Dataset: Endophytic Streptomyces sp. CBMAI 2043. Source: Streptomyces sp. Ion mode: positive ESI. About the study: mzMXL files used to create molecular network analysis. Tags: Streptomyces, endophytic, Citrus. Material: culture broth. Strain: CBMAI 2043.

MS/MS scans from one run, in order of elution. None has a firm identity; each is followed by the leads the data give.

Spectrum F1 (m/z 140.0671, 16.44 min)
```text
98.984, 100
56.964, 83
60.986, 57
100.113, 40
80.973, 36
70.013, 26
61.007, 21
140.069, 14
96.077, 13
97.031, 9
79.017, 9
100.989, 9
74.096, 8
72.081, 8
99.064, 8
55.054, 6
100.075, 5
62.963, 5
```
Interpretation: Low-mass fragments fit 72.081 C4H10N+, 55.054 C4H7+.

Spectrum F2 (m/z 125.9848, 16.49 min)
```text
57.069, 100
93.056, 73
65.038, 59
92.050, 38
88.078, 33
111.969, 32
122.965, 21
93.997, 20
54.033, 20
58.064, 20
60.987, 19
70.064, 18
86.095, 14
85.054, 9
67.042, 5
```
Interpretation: Unassigned.

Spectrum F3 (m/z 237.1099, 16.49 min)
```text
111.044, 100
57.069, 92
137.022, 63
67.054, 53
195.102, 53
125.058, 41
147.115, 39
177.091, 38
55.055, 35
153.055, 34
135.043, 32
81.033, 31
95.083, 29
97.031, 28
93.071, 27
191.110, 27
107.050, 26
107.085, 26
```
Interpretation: Ion formula C13H17O4+; adduct and structure open.
